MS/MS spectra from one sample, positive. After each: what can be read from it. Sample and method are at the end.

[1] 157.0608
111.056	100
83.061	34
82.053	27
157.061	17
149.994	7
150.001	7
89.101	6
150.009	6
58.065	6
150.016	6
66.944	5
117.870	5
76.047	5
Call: Fragments: 111.056 C5H7N2O+, 83.061 C4H7N2+, 58.065 C3H8N+. [M+H]+ of C6H8N2O3, probably O=C(O)C(O)Cc1c[nH]cn1. Likely class: Azoles. Confidence 0.79. Elutes at 358 s. CE 35.
Ranked candidates for C6H8N2O3 [M+H]+: O=C(O)C(O)Cc1c[nH]cn1, p=0.79; other, p=0.21

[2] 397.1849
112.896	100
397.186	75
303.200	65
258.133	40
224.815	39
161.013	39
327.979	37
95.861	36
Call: Composition C16H30KN4O5+; not identified further. This ion alone may not settle the call. Some main peaks are unassigned, so the spectrum may be mixed. Elutes at 184 s. CE 35.

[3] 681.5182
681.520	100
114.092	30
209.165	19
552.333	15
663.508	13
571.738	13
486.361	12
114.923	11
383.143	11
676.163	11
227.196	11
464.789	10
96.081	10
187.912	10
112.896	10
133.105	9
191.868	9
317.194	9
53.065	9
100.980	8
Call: Ion formula probably C35H74N2O8P+. This ion alone may not settle the call. Elutes at 96 s. CE 35.

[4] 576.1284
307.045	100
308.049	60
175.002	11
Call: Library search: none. Ranked ion formulas (unconfirmed): C18H31N3O14PS+ 0.24. Elutes at 213 s. CE 35.

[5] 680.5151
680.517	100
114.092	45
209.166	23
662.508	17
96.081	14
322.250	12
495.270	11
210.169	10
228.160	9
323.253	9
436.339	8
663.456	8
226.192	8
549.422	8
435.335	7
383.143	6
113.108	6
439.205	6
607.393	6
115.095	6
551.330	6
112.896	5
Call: Tentatively O=C1CCCCCNC(=O)CCCCCNC(=O)CCCCCNC(=O)CCCCCNC(=O)CCCCCNC(=O)CCCCCN1 (C36H66N6O6, [M+H]+). The selected precursor is its M+1 isotope peak. Confidence 0.69. Elutes at 150 s. CE 35.

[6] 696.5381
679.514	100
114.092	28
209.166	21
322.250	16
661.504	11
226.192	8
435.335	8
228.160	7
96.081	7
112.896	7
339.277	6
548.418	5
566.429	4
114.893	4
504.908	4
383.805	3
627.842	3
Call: Assigned ions: 679.514 C36H67N6O6+, 322.250 C18H32N3O2+, 209.166 C12H21N2O+, 114.092 C6H12NO+. Ion formula probably C36H70N7O6+. Confidence 0.56. Elutes at 150 s. CE 35.
Ranked candidates for C36H66N6O6 [M+NH4]+: O=C1CCCCCNC(=O)CCCCCNC(=O)CCCCCNC(=O)CCCCCNC(=O)CCCCCNC(=O)CCCCCN1, p=0.34; other, p=0.66

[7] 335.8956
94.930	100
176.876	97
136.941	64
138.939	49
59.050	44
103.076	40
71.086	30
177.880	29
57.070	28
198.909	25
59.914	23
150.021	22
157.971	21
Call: Reads as inorganic or metal-containing ion. Confidence 0.65. Elutes at 431 s. CE 35.

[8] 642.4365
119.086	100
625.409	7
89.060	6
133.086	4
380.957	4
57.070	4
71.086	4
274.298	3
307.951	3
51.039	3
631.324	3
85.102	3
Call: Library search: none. Formula: undetermined. Elutes at 64 s. CE 35.

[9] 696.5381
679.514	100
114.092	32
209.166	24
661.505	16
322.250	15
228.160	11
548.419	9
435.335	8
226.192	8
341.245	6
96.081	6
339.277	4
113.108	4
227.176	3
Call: Peaks explained: 679.514 C36H67N6O6+, 661.505 C36H65N6O5+, 322.250 C18H32N3O2+, 228.160 C12H22NO3+, 209.166 C12H21N2O+, 114.092 C6H12NO+. Ion formula probably C36H70N7O6+. Confidence 0.56. Elutes at 93 s. CE 35.
Ranked candidates for C36H66N6O6 [M+NH4]+: O=C1CCCCCNC(=O)CCCCCNC(=O)CCCCCNC(=O)CCCCCNC(=O)CCCCCNC(=O)CCCCCN1, p=0.34; other, p=0.66

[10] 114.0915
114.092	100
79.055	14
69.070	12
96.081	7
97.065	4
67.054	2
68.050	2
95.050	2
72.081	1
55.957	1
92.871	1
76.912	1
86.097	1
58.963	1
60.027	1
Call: Peaks explained: 97.065 C6H9O+, 96.081 C6H10N+, 79.055 C6H7+, 69.070 C5H9+, 68.050 C4H6N+, 67.054 C5H7+. [M+H]+ of C6H11NO, probably Caprolactam, OC1=NCCCCC1. Confidence 0.70. Elutes at 679 s. CE 35.
Ranked candidates for C6H11NO [M+H]+: Caprolactam, OC1=NCCCCC1, p=0.70; Cyclohexanone oxime, ON=C1CCCCC1, p=0.07; other, p=0.23

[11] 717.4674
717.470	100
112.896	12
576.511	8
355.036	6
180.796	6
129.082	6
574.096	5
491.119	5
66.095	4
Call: Ion formula probably C36H66KN6O6+. This ion alone may not settle the call. Elutes at 150 s. CE 35.

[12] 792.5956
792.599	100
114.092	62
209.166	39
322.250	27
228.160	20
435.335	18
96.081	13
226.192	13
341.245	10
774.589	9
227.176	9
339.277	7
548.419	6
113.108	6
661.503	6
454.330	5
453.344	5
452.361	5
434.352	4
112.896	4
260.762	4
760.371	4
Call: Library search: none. Formula: undetermined. Mass differences fit H2O to 774.589. Elutes at 91 s. CE 35.

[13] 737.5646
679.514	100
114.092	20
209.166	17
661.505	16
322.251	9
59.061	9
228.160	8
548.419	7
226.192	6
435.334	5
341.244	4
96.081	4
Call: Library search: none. Formula: undetermined. Elutes at 89 s. CE 35.

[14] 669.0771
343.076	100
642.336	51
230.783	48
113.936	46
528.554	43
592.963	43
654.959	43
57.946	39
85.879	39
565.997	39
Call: Reads as inorganic or metal-containing ion. Confidence 0.65. The spectrum may be mixed. Elutes at 54 s. CE 35.

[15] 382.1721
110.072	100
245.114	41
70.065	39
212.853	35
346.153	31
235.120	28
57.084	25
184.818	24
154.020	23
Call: Fragments: 346.153 C16H20N5O4+, 245.114 C10H17N2O5+, 235.120 C11H15N4O2+, 110.072 C5H8N3+, 70.065 C4H8N+. Ion C16H24N5O6+, likely [M+H]+ of C16H23N5O6; structure open. Confidence 0.97. Elutes at 376 s. CE 35.
Ranked candidates for C16H23N5O6 [M+H]+: NC(Cc1cnc[nH]1)C(=O)N1CCCC1C(=O)NC(CCC(=O)O)C(=O)O, p=0.23; other, p=0.77

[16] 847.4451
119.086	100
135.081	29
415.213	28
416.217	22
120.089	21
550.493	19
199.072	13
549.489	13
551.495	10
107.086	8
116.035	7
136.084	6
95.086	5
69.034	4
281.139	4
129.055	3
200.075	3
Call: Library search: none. Formula: undetermined. Elutes at 74 s. CE 35.

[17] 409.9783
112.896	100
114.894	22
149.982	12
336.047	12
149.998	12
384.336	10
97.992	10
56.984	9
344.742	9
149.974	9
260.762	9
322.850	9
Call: Reads as inorganic or metal-containing ion. Confidence 0.65. The spectrum may be mixed. Elutes at 182 s. CE 35.

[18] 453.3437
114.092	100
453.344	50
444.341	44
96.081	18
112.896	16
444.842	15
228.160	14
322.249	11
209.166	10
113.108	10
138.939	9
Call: Main product ions: 228.160 C12H22NO3+, 114.092 C6H12NO+, 96.081 C6H10N+. Tentatively O=C1CCCCCNC(=O)CCCCCNC(=O)CCCCCNC(=O)CCCCCN1 or a related isomer (C24H44N4O4, [M+H]+). Confidence 0.52. The spectrum may be mixed. Elutes at 184 s. CE 35.
Ranked candidates for C24H44N4O4 [M+H]+: O=C1CCCCCNC(=O)CCCCCNC(=O)CCCCCNC(=O)CCCCCN1, p=0.33; other, p=0.67

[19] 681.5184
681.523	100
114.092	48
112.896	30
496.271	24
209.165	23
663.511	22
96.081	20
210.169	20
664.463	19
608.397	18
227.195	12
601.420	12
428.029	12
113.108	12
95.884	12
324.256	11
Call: Ion formula probably C35H74N2O8P+. This ion alone may not settle the call. Elutes at 151 s. CE 35.

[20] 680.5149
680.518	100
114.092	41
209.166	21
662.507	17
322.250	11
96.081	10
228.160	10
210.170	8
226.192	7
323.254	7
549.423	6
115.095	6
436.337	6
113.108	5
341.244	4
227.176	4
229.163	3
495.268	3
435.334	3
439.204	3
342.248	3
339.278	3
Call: Tentatively O=C1CCCCCNC(=O)CCCCCNC(=O)CCCCCNC(=O)CCCCCNC(=O)CCCCCNC(=O)CCCCCN1 (C36H66N6O6, [M+H]+). The selected precursor is its M+1 isotope peak. Confidence 0.69. Elutes at 92 s. CE 35.

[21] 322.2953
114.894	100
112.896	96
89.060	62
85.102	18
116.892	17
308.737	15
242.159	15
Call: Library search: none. Formula: undetermined. Elutes at 48 s. CE 35.

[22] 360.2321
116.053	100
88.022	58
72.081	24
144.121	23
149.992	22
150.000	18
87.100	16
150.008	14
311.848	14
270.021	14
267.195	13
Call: Composition C16H31N4O5+; not identified further. The selected precursor is its M+1 isotope peak. Elutes at 184 s. CE 35.

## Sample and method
Source: Vibrio cholerae
Acquired on: Thermo Fusion Orbitrap
Study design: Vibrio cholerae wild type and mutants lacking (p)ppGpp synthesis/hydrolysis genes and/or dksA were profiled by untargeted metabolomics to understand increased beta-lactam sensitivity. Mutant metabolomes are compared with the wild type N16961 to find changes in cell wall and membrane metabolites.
Method: hilic pos
Strain: N16961 background
Material: bacterial cells
This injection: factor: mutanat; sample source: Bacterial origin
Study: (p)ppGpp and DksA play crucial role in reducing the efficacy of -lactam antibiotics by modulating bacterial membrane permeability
